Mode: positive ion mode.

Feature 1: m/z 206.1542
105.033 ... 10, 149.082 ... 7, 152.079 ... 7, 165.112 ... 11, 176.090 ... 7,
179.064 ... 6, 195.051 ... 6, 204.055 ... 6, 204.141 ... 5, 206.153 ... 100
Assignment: Best ion formula, uncertain: C13H20NO+. Observed at 195 s.

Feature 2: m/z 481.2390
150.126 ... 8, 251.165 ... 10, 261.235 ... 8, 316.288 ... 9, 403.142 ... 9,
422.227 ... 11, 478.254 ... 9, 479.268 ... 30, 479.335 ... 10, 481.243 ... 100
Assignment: Unknown. Observed at 276 s.

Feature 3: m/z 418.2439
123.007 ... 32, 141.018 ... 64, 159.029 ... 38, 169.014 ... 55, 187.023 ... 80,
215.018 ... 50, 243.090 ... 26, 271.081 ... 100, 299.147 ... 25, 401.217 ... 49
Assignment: Likely formula C20H32O8 ([M+NH4]+, ion C20H36NO8+). Class: Carboxylic acids and derivatives. Observed at 371 s.
Peaks:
m/z 141.018 C6H5O4+
m/z 159.029 C6H7O5+
m/z 187.023 C7H7O6+
m/z 215.018 C8H7O7+
m/z 299.147 C15H23O6+ (loss of C5H13NO2)
m/z 401.217 C20H33O8+ (loss of NH3)

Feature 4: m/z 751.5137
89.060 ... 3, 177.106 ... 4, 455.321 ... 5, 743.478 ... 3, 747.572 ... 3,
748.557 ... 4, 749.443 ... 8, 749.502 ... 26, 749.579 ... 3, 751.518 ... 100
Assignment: Best ion formula, uncertain: C37H76NaO13+. This ion alone may not settle the call. Observed at 379 s.

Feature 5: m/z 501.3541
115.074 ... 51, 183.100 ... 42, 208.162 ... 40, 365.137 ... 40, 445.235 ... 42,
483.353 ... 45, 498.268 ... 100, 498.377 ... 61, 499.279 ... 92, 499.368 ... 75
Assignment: Best ion formula, uncertain: C29H50NaO5+. This ion alone may not settle the call. Observed at 437 s.

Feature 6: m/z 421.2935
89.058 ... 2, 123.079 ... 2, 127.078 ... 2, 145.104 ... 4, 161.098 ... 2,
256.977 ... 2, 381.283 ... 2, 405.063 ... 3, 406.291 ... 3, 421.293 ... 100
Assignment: Best ion formula, uncertain: C23H42NaO5+. This ion alone may not settle the call. Observed at 460 s.

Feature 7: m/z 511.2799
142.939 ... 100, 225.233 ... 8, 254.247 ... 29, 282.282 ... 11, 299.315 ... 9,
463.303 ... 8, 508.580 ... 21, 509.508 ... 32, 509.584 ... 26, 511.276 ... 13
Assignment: Best ion formula, uncertain: C29H39N2O6+. Some main peaks are unassigned, so the spectrum may be mixed. Observed at 587 s.

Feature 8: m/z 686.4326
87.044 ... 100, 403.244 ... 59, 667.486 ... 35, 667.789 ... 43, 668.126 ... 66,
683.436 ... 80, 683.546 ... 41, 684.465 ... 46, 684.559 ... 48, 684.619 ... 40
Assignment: Low-mass fragments fit 87.044 C4H7O2+. Observed at 602 s.

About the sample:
Organism or sample type: Homo sapiens
Acquired on: maXis
Study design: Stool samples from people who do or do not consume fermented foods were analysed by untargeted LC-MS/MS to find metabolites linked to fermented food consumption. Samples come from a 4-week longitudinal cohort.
Material: feces
Data set: Danone fermentation study
Tags: fecal, fermentation, fermented foods
